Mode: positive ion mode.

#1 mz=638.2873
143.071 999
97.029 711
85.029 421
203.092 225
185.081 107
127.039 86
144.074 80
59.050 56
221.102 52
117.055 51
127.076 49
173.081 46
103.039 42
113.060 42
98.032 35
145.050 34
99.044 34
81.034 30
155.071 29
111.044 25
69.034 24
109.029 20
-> C24H48NO18+; most likely C24H44O18 as [M+NH4]+. No structure assigned. (p = 0.89). RT = 0.4 min.
Peaks:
  221.102 = C9H17O6+
  203.092 = C9H15O5+
  185.081 = C9H13O4+
  173.081 = C8H13O4+
  143.071 = C7H11O3+
  127.076 = C7H11O2+
  127.039 = C6H7O3+
  117.055 = C5H9O3+
  113.060 = C6H9O2+
  103.039 = C4H7O3+
  97.029 = C5H5O2+
  85.029 = C4H5O2+
  59.050 = C3H7O+

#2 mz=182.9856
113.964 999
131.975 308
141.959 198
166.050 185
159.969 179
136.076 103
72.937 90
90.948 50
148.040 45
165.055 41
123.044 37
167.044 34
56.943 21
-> Reads as inorganic or metal-containing ion. (p = 0.80). RT = 0.4 min

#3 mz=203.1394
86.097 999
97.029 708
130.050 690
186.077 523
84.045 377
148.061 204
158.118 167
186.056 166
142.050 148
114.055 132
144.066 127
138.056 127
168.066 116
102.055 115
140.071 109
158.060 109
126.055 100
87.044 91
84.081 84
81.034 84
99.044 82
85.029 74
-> C9H19N2O3+; most likely C9H18N2O3 as [M+H]+. No structure assigned. (p = 0.81). RT = 0.4 min.
Peaks:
  158.118 = C8H16NO2+ (loss of CH3NO)
  144.066 = C6H10NO3+ (loss of C3H9N)
  140.071 = C7H10NO2+ (loss of C2H9NO)
  130.050 = C5H8NO3+ (loss of C4H11N)
  126.055 = C6H8NO2+ (loss of C3H11NO)
  114.055 = C5H8NO2+ (loss of C4H11NO)
  102.055 = C4H8NO2+
  99.044 = C5H7O2+
  97.029 = C5H5O2+
  87.044 = C4H7O2+
  86.097 = C5H12N+
  85.029 = C4H5O2+
  84.081 = C5H10N+
  84.045 = C4H6NO+
  81.034 = C5H5O+

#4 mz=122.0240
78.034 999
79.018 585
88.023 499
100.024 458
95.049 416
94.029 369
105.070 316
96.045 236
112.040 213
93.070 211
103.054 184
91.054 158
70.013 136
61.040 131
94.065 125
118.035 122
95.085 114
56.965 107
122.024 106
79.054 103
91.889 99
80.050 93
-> Ion formula probably C6H4NO2+. RT = 0.4 min

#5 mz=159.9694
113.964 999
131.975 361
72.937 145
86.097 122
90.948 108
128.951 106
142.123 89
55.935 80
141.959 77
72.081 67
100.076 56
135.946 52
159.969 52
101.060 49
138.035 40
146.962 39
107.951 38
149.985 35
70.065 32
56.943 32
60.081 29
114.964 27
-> Reads as inorganic or metal-containing ion. (p = 0.80). RT = 0.4 min

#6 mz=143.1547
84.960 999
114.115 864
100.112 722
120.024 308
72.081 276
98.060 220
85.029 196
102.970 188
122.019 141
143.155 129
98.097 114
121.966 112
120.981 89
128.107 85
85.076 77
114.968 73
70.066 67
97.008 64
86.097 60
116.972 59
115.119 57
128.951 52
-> C8H19N2+; most likely C8H18N2 as [M+H]+. No structure assigned. Much of the strong signal is not assigned to this ion. RT = 0.4 min

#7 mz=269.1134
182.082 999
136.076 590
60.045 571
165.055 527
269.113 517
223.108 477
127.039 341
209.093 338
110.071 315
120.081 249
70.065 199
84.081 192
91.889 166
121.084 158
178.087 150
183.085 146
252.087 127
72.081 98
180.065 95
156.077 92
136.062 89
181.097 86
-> [M+H]+ of C12H16N2O5; a weak lead is Ser-Tyr, NC(CO)C(=O)NC(Cc1ccc(O)cc1)C(=O)O or something close to it. (p = 0.52). RT = 0.4 min.
Ranked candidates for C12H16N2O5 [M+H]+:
  Ser-Tyr, NC(CO)C(=O)NC(Cc1ccc(O)cc1)C(=O)O, p=52%
  other, p=48%
Peaks:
  269.113 = precursor
  252.087 = C12H14NO5+ (loss of NH3)
  223.108 = C11H15N2O3+ (loss of CH2O2)
  209.093 = C10H13N2O3+ (loss of C2H4O2)
  182.082 = C9H12NO3+ (loss of C3H5NO2)
  181.097 = C9H13N2O2+ (loss of C3H4O3)
  178.087 = C10H12NO2+ (loss of C2H5NO3)
  165.055 = C9H9O3+
  136.076 = C8H10NO+
  127.039 = C6H7O3+
  120.081 = C8H10N+
  84.081 = C5H10N+
  72.081 = C4H10N+
  70.065 = C4H8N+
  60.045 = C2H6NO+

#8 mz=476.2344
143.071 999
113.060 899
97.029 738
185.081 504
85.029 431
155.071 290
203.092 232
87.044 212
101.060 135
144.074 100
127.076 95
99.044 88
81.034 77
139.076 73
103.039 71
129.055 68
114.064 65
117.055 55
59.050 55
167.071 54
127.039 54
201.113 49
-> C18H38NO13+; most likely C18H34O13 as [M+NH4]+. No structure assigned. (p = 0.88). RT = 0.4 min.
Peaks:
  203.092 = C9H15O5+
  201.113 = C10H17O4+
  185.081 = C9H13O4+
  167.071 = C9H11O3+
  155.071 = C8H11O3+
  143.071 = C7H11O3+
  139.076 = C8H11O2+
  129.055 = C6H9O3+
  127.076 = C7H11O2+
  127.039 = C6H7O3+
  117.055 = C5H9O3+
  113.060 = C6H9O2+
  103.039 = C4H7O3+
  101.060 = C5H9O2+
  99.044 = C5H7O2+
  97.029 = C5H5O2+
  87.044 = C4H7O2+
  85.029 = C4H5O2+
  81.034 = C5H5O+
  59.050 = C3H7O+

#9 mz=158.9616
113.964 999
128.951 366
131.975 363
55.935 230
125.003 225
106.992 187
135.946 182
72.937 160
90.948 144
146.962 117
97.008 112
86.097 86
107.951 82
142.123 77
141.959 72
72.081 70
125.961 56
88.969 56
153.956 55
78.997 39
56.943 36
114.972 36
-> Reads as inorganic or metal-containing ion. (p = 0.80). RT = 0.4 min

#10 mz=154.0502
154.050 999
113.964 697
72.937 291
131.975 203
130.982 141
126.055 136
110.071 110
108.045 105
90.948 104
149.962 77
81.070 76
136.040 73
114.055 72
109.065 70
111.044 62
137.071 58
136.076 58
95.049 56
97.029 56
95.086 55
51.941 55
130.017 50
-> C7H8NO3+; most likely C7H7NO3 as [M+H]+. No structure assigned. RT = 0.5 min

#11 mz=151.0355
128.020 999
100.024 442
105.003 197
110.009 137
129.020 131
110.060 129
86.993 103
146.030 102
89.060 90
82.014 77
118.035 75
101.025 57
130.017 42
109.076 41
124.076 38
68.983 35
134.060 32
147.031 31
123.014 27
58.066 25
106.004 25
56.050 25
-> Likely magnesium adduct ion: MgC5H7N2O2+. (p = 0.79). RT = 0.5 min

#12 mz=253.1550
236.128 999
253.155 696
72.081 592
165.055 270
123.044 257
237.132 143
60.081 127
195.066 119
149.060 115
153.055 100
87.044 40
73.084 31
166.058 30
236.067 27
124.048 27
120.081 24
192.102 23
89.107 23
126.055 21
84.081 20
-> Likely N-(4-aminobutyl)-3-(3,4-dihydroxyphenyl)propanimidic acid, NCCCCNC(=O)CCc1ccc(O)c(O)c1 (C13H20N2O3, [M+H]+). (p = 0.74). RT = 0.5 min.
Ranked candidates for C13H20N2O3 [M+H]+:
  N-(4-aminobutyl)-3-(3,4-dihydroxyphenyl)propanimidic acid, NCCCCNC(=O)CCc1ccc(O)c(O)c1, p=74%
  other, p=26%
Peaks:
  253.155 = precursor
  236.128 = C13H18NO3+ (loss of NH3)
  165.055 = C9H9O3+ (*C(=O)CCc1ccc(O)c(O)c1)
  153.055 = C8H9O3+
  149.060 = C9H9O2+
  123.044 = C7H7O2+ (*Cc1ccc(O)c(O)c1)
  87.044 = C4H7O2+
  72.081 = C4H10N+ (*CCCCN)
  60.081 = C3H10N+

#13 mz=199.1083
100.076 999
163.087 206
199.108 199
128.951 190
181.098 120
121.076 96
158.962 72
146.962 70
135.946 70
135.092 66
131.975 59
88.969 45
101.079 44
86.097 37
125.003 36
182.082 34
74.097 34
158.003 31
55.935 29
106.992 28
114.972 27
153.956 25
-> C9H15N2O3+; most likely C9H14N2O3 as [M+H]+. No structure assigned. A better scan would help confirm this. (p = 0.83). RT = 0.5 min.
Ranked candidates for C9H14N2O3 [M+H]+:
  2-Methyl-3-(2',3',4'-trihydroxybutyl)pyrazine, Cc1nccnc1CC(O)C(O)CO, p=20%
  4-(6-methylpyrazin-2-yl)butane-1,2,3-triol, Cc1cncc(CC(O)C(O)CO)n1, p=14%
  other, p=66%
Peaks:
  199.108 = precursor
  181.098 = C9H13N2O2+ (loss of H2O)
  163.087 = C9H11N2O+ (loss of 2 H2O)
  135.092 = C8H11N2+ (loss of CH2O2 + H2O)
  121.076 = C7H9N2+ (loss of C2H6O3)
  100.076 = C5H10NO+ (loss of C4H5NO2)

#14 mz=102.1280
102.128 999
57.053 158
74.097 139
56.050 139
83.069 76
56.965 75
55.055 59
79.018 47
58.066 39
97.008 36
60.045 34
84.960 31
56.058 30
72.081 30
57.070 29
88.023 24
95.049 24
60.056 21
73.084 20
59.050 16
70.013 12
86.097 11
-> C6H16N+; most likely C6H15N as [M+H]+. No structure assigned. RT = 0.5 min

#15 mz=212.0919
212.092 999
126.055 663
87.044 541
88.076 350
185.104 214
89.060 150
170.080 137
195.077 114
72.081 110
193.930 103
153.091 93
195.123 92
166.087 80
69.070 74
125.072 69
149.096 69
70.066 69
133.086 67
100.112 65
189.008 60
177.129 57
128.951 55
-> C10H14NO4+; most likely C10H13NO4 as [M+H]+. No structure assigned. (p = 0.73). RT = 0.5 min.
Peaks:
  212.092 = precursor
  166.087 = C9H12NO2+ (loss of CH2O2)
  153.091 = C9H13O2+ (loss of CHNO2)
  126.055 = C6H8NO2+ (loss of C4H6O2)
  89.060 = C4H9O2+
  88.076 = C4H10NO+
  87.044 = C4H7O2+
  72.081 = C4H10N+
  70.066 = C4H8N+
  69.070 = C5H9+

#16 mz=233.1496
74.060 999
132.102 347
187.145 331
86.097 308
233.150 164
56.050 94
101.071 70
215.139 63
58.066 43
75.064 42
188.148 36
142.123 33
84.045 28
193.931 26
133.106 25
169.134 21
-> C10H21N2O4+; most likely C10H20N2O4 as [M+H]+. No structure assigned. (p = 0.99). RT = 0.5 min.
Ranked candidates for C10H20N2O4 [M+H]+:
  Threonylleucine, CC(C)CC(NC(=O)C(N)C(C)O)C(=O)O, p=30%
  Thr-Ile, CCC(C)C(NC(=O)C(N)C(C)O)C(=O)O, p=10%
  other, p=60%
Peaks:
  233.150 = precursor
  215.139 = C10H19N2O3+ (loss of H2O)
  187.145 = C9H19N2O2+ (loss of CH2O2)
  132.102 = C6H14NO2+
  101.071 = C4H9N2O+
  86.097 = C5H12N+
  74.060 = C3H8NO+
  58.066 = C3H8N+
  56.050 = C3H6N+

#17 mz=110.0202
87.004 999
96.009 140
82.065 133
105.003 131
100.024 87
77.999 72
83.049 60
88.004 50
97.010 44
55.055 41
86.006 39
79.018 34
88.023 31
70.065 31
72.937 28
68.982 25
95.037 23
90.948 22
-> Likely magnesium adduct ion: MgC2H4N3O+. (p = 0.91). RT = 0.5 min

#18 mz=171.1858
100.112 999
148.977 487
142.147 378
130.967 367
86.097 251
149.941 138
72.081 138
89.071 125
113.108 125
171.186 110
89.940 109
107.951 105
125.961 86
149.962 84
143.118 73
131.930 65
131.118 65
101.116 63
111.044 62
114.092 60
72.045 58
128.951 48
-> C10H23N2+; most likely C10H22N2 as [M+H]+. No structure assigned. (p = 0.85). RT = 0.5 min.
Ranked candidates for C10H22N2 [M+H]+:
  N,N,N',N'-tetraethylethene-1,2-diamine, CCN(C=CN(CC)CC)CC, p=17%
  other, p=83%
Peaks:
  171.186 = precursor
  113.108 = C6H13N2+ (loss of C4H10)
  100.112 = C6H14N+ (loss of C4H9N)
  86.097 = C5H12N+ (loss of C5H11N)
  72.081 = C4H10N+ (loss of C6H13N)

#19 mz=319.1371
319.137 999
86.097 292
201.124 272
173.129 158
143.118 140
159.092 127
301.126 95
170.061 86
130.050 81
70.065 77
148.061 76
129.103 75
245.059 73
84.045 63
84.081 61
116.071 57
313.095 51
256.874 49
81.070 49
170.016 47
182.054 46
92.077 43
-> Mass differences fit H2O to 301.126. Small ions: 173.129 C8H17N2O2+, 159.092 C10H11N2+, 148.061 C5H10NO4+, 143.118 C7H15N2O+, 130.050 C5H8NO3+, 129.103 C6H13N2O+, 116.071 C5H10NO2+, 86.097 C5H12N+, 84.081 C5H10N+, 84.045 C4H6NO+, 81.070 C6H9+, 70.065 C4H8N+. Tentative formulas, best first: C10H19N6O6+ (80% of fragment height). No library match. RT = 0.6 min

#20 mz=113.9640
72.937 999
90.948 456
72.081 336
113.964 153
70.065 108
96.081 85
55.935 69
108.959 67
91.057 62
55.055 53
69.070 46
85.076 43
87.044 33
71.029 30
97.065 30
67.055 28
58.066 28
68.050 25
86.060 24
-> Likely iron adduct ion: FeC2H4NO+. A better scan would help confirm this. (p = 0.95). RT = 0.6 min

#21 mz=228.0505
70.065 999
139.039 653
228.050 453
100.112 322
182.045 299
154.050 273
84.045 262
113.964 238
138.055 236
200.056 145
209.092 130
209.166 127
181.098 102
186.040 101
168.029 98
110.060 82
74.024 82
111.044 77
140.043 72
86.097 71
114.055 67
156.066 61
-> Composition C9H10NO6+; not identified further. (p = 0.92). RT = 0.6 min.
Peaks:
  228.050 = precursor
  200.056 = C8H10NO5+ (loss of CO)
  186.040 = C7H8NO5+ (loss of C2H2O)
  182.045 = C8H8NO4+ (loss of CH2O2)
  168.029 = C7H6NO4+ (loss of C2H4O2)
  156.066 = C7H10NO3+ (loss of C2O3)
  154.050 = C7H8NO3+ (loss of C2H2O3)
  139.039 = C7H7O3+ (loss of C2H3NO3)
  138.055 = C7H8NO2+ (loss of C2H2O4)
  114.055 = C5H8NO2+
  111.044 = C6H7O2+
  110.060 = C6H8NO+
  84.045 = C4H6NO+
  74.024 = C2H4NO2+

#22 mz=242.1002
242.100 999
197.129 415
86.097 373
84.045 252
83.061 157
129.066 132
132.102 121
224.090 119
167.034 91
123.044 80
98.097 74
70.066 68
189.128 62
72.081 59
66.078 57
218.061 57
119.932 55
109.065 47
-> Composition C9H17NNaO5+; not identified further. (p = 1.00). RT = 0.6 min.
Peaks:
  242.100 = precursor
  224.090 = C9H15NNaO4+ (loss of H2O)
  132.102 = C6H14NO2+
  123.044 = C7H7O2+
  109.065 = C7H9O+
  98.097 = C6H12N+
  86.097 = C5H12N+
  84.045 = C4H6NO+
  72.081 = C4H10N+
  70.066 = C4H8N+

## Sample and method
Sample origin: Homo sapiens
Acquired on: Q Exactive
Preparation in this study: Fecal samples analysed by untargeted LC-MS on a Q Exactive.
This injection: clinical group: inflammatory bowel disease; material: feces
Study: IBD Stool Samples Metabolomics
MassIVE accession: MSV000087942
